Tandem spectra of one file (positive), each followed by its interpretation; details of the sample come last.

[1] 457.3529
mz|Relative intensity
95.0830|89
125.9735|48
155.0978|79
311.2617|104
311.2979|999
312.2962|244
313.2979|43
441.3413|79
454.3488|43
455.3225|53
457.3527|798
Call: Best ion formula, uncertain: C26H49O6+. A better scan would help confirm this. Some main peaks are unassigned, so the spectrum may be mixed. Retention time: 8.1 min.

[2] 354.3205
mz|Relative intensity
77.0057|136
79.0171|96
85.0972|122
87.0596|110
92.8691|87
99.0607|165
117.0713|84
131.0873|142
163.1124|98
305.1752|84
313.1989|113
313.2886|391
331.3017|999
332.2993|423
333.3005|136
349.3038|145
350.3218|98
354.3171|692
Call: Low-mass fragments fit 79.0171 C5H3O+. Retention time: 8.1 min.

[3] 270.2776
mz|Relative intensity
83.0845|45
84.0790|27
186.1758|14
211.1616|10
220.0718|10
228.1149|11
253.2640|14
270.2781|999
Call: The ion is C17H36NO+. A better scan would help confirm this. Retention time: 8.1 min.

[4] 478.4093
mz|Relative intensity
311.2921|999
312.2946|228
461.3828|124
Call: The ion is C26H56NO6+. Some main peaks are unassigned, so the spectrum may be mixed. Retention time: 8.2 min.

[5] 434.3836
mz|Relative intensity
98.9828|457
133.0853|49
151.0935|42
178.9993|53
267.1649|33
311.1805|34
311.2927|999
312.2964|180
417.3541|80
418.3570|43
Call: The ion is C24H52NO5+. Some main peaks are unassigned, so the spectrum may be mixed. Retention time: 8.2 min.

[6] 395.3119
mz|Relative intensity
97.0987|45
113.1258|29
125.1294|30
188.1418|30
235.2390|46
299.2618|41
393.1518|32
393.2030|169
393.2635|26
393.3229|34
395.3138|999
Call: Best ion formula, uncertain: C22H44NaO4+. This ion alone may not settle the call. Retention time: 8.2 min.

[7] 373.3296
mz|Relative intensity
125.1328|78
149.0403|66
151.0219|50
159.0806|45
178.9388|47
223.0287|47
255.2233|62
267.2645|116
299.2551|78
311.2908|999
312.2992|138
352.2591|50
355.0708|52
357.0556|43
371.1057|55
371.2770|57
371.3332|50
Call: The ion is C22H45O4+. A better scan would help confirm this. Some main peaks are unassigned, so the spectrum may be mixed. Retention time: 8.2 min.

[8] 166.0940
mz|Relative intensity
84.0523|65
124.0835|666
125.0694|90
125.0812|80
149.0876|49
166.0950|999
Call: Losses from the precursor: C2H2O to 124.0835. Low-mass fragments fit 125.0812 C5H9N4+. Retention time: 8.3 min.

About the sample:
Source: Homo sapiens
MS platform: maXis impact HD
Preparation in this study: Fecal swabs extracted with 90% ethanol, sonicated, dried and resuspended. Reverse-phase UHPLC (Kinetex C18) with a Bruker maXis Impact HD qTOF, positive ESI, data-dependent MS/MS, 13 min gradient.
Extract: 90% ethanol-water
Material: stool (fecal swab)
Method: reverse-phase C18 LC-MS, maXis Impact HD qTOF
Project: American Gut Phase 1 - Metabolomics
